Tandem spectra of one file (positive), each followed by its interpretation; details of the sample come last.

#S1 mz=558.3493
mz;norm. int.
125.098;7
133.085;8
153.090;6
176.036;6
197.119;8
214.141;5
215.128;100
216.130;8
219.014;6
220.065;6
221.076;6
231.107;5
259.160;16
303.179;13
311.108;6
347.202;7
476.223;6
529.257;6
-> C25H52NO12+; most likely C25H48O12 as [M+NH4]+. No structure assigned. This scan alone may not settle the call. (p = 0.93). Retention 4.1 min.
Fragment ions: 133.085 C6H13O3+ | 153.090 C9H13O2+ | 215.128 C11H19O4+ | 219.014 C7H7O8+ | 303.179 C15H27O6+
Ranked candidates for C25H48O12 [M+NH4]+: O=C(O)CCCCCCCC(=O)OCCOCCOCCOCCOCCOCCOCCOCCO (in silico) (0.11) | O=C(CCCCCCCC(=O)OCCOCCOCCOCCO)OCCOCCOCCOCCO (in silico) (0.08) | something else (0.81)

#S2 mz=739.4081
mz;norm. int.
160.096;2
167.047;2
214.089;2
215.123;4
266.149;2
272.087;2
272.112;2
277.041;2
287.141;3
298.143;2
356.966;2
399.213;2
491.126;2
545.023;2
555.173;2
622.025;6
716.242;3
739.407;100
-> Best ion formula, uncertain: C33H64NaO16+. Another ion of the same compound would help confirm this. Retention 4.2 min.

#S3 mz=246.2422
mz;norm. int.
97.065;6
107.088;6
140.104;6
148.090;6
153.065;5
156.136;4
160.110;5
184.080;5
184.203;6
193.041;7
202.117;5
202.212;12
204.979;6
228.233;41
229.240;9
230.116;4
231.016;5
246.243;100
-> Best ion formula, uncertain: C14H32NO2+. Retention 4.3 min.

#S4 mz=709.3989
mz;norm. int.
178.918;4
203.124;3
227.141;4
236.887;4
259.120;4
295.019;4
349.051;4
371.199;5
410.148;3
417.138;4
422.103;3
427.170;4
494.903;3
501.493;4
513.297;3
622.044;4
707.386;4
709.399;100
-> Best ion formula, uncertain: C32H62NaO15+. Another ion of the same compound would help confirm this. Retention 4.4 min.

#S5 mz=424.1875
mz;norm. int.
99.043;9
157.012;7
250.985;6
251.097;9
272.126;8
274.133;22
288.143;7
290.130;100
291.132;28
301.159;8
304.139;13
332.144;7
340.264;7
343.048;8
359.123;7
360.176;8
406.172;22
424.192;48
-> Best ion formula, uncertain: C23H26N3O5+. (p = 0.60). Retention 4.7 min.
Fragment ions: 99.043 C5H7O2+ | 157.012 C6H5O5+ | 272.126 C16H18NO3+ | 274.133 C18H16N3+ | 301.159 C22H21O+ | 406.172 C23H24N3O4+ (loss of H2O)

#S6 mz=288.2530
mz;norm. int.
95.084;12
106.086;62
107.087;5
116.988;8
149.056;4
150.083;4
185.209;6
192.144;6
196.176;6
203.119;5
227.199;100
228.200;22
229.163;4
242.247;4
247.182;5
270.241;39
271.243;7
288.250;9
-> Neutral losses: H2O to 270.241. Formula candidates: C16H34NO3+ 0.95. The first would be C16H33NO3 as [M+H]+. Under C16H34NO3+: main product ions: 270.241 C16H32NO2+, 242.247 C15H32NO+, 227.199 C14H27O2+, 106.086 C4H12NO2+. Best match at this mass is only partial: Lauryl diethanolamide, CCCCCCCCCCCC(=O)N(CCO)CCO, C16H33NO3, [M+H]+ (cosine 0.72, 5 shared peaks). Retention 5.4 min.

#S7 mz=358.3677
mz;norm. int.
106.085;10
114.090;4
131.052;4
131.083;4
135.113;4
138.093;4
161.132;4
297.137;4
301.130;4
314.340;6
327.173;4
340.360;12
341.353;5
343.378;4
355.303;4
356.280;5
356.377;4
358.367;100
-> Best ion formula, uncertain: C22H48NO2+. Retention 6.7 min.

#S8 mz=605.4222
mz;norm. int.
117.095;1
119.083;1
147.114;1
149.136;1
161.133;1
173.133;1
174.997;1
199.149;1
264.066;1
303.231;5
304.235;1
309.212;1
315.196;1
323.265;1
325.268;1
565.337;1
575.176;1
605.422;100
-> Small ions: 173.133 C13H17+, 161.133 C12H17+. Retention 6.7 min.

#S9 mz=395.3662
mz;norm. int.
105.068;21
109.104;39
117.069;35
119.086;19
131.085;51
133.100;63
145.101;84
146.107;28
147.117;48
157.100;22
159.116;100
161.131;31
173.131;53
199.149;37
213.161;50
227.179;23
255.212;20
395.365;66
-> Best ion formula, uncertain: C29H47+. Likely class: Steroids and steroid derivatives. (p = 0.88). Retention 7.1 min.
Fragment ions: 117.069 C9H9+ | 119.086 C9H11+ | 131.085 C10H11+ | 133.100 C10H13+ | 145.101 C11H13+ | 147.117 C11H15+ | 157.100 C12H13+ | 159.116 C12H15+ | 161.131 C12H17+ | 173.131 C13H17+ | 199.149 C15H19+ | 227.179 C17H23+ | 255.212 C19H27+ | 395.365 C29H47+ precursor
Ranked candidates: Ikshusterol, CCC(CCC(C)C1CCC2C3C(O)C=C4CC(O)CCC4(C)C3CCC12C)C(C)C as [M+H-2H2O]+ (0.19) | Stigmast-4-ene-3,6-diol, CCC(CCC(C)C1CCC2C3CC(O)C4=CC(O)CCC4(C)C3CCC12C)C(C)C as [M+H-2H2O]+ (0.04) | CCC(CCC(C)C1CCC2C3C=CC4=CC=CCC4(C)C3CCC12C)C(C)C as [M+H]+ (0.04) | something else (0.73)

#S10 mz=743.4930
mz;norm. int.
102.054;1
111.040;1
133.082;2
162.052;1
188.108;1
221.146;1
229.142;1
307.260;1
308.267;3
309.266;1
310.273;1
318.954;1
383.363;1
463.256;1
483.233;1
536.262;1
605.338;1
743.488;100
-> Best ion formula, uncertain: C38H72NaO12+. Another ion of the same compound would help confirm this. Retention 7.4 min.

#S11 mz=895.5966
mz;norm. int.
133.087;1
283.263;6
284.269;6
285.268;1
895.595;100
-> Tentatively CCCCCCCCCCCCCCCC(=O)OCCOCCOCCOCCOCCOCCOCCOCCOCCOCCOCCOCCOCCOCCO or a related isomer (C44H88O16, [M+Na]+). (p = 0.68). Retention 7.5 min.
Fragment ions: 283.263 C18H35O2+ | 895.595 C44H88NaO16+ precursor
Ranked candidates for C44H88O16 [M+Na]+: CCCCCCCCCCCCCCCC(=O)OCCOCCOCCOCCOCCOCCOCCOCCOCCOCCOCCOCCOCCOCCO (0.68) | something else (0.32)

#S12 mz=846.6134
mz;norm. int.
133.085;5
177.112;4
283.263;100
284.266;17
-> Likely CCCCCCCCCCCCCCCC(=O)OCCOCCOCCOCCOCCOCCOCCOCCOCCOCCOCCOCCOCCO or a close isomer (C42H84O15, [M+NH4]+). Likely class: Fatty Acyls. (p = 0.73). Retention 7.5 min.
Fragment ions: 133.085 C6H13O3+ | 283.263 C18H35O2+
Ranked candidates for C42H84O15 [M+NH4]+: CCCCCCCCCCCCCCCC(=O)OCCOCCOCCOCCOCCOCCOCCOCCOCCOCCOCCOCCOCCO (0.73) | something else (0.27)

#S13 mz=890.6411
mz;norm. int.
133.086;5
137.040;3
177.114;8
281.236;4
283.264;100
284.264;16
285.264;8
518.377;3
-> Tentatively CCCCCCCCCCCCCCCC(=O)OCCOCCOCCOCCOCCOCCOCCOCCOCCOCCOCCOCCOCCOCCO or a related isomer (C44H88O16, [M+NH4]+). (p = 0.62). Retention 7.5 min.
Fragment ions: 133.086 C6H13O3+ | 283.264 C18H35O2+
Ranked candidates for C44H88O16 [M+NH4]+: CCCCCCCCCCCCCCCC(=O)OCCOCCOCCOCCOCCOCCOCCOCCOCCOCCOCCOCCOCCOCCO (0.62) | something else (0.38)

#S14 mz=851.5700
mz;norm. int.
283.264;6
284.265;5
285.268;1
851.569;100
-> Best ion formula, uncertain: C42H84NaO15+. (p = 0.66). Retention 7.5 min.
Fragment ions: 283.264 C18H35O2+ | 851.569 C42H84NaO15+ precursor
Ranked candidates for C42H84O15 [M+Na]+: CCCCCCCCCCCCCCCC(=O)OCCOCCOCCOCCOCCOCCOCCOCCOCCOCCOCCOCCOCCO (0.48) | something else (0.52)

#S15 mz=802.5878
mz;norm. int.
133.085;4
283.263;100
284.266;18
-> Likely CCCCCCCCCCCCCCCC(=O)OCCOCCOCCOCCOCCOCCOCCOCCOCCOCCOCCOCCO or a close isomer (C40H80O14, [M+NH4]+). Likely class: Fatty Acyls. (p = 0.71). Retention 7.5 min.
Fragment ions: 133.085 C6H13O3+ | 283.263 C18H35O2+
Ranked candidates for C40H80O14 [M+NH4]+: CCCCCCCCCCCCCCCC(=O)OCCOCCOCCOCCOCCOCCOCCOCCOCCOCCOCCOCCO (0.71) | something else (0.29)

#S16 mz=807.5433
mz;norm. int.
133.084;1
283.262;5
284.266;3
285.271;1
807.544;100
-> Best ion formula, uncertain: C40H80NaO14+. This scan alone may not settle the call. (p = 0.89). Retention 7.6 min.
Fragment ions: 283.262 C18H35O2+ | 807.544 C40H80NaO14+ precursor
Ranked candidates for C40H80O14 [M+Na]+: CCCCCCCCCCCCCCCC(=O)OCCOCCOCCOCCOCCOCCOCCOCCOCCOCCOCCOCCO (0.35) | something else (0.65)

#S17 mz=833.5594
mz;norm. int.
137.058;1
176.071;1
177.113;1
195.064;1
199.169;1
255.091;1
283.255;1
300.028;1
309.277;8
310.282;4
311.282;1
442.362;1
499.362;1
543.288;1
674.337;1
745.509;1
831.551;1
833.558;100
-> C42H82NaO14+; most likely C42H82O14 as [M+Na]+. No structure assigned. Another ion of the same compound would help confirm this. (p = 0.81). Retention 7.7 min.
Fragment ions: 137.058 C8H9O2+ | 177.113 C8H17O4+ | 195.064 C10H11O4+ | 199.169 C12H23O2+

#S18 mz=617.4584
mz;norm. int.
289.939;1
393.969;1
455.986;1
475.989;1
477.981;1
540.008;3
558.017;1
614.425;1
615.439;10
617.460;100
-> Best ion formula, uncertain: C32H66NaO9+. Another ion of the same compound would help confirm this. Retention 8.0 min.

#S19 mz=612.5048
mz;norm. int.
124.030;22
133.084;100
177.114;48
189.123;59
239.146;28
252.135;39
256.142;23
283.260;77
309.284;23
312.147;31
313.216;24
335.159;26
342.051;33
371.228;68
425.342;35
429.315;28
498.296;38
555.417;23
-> Best ion formula, uncertain: C32H70NO9+. Some main peaks are unassigned, so the spectrum may be mixed. Retention 8.0 min.

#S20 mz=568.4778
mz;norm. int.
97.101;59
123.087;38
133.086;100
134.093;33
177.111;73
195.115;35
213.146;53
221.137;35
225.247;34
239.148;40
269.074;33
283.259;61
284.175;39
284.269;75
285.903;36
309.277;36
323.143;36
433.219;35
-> Best ion formula, uncertain: C30H66NO8+. Retention 8.0 min.

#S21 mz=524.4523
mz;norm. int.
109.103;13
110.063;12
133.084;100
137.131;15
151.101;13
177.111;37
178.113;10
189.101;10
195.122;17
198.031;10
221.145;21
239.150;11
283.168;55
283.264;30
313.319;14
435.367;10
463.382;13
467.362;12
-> C28H62NO7+; most likely C28H58O7 as [M+NH4]+. No structure assigned. Retention 8.0 min.

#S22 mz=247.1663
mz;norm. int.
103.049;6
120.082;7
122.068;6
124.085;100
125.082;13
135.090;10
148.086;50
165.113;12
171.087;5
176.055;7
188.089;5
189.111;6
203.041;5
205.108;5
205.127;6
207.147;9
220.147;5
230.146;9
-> The ion at 124.085 would be the monomer if this is a proton-bound dimer. Small ions: 103.049 C3H7N2O2+. Formula candidates: C12H19N6+ 0.11. Retention 8.3 min.

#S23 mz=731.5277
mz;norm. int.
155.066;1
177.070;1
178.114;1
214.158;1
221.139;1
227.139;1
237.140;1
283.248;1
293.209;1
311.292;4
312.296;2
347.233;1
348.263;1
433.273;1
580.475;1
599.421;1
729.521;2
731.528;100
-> No confident match or formula. Retention 8.4 min.

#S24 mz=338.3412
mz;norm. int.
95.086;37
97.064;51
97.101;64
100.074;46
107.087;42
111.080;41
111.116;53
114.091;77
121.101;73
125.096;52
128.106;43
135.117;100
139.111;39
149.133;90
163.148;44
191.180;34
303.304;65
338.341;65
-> C22H44NO+; most likely C22H43NO as [M+H]+. No structure assigned. Likely class: Fatty Acyls. (p = 0.96). Retention 8.4 min.
Fragment ions: 95.086 C7H11+ | 97.064 C6H9O+ | 97.101 C7H13+ | 111.080 C7H11O+ | 111.116 C8H15+ | 114.091 C6H12NO+ | 121.101 C9H13+ | 125.096 C8H13O+ | 128.106 C7H14NO+ | 135.117 C10H15+ | 139.111 C9H15O+ | 149.133 C11H17+ | 163.148 C12H19+ | 303.304 C22H39+ (loss of H2O + NH3) | 338.341 C22H44NO+ precursor

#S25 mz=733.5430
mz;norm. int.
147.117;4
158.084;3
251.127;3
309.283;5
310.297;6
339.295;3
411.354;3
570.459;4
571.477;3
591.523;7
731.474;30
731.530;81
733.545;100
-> Best ion formula, uncertain: C38H78NaO11+. Another ion of the same compound would help confirm this. Retention 8.5 min.

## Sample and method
Sample origin: Actinomycetes
Dataset: T ISH SEVEN STRAIN MODELLING
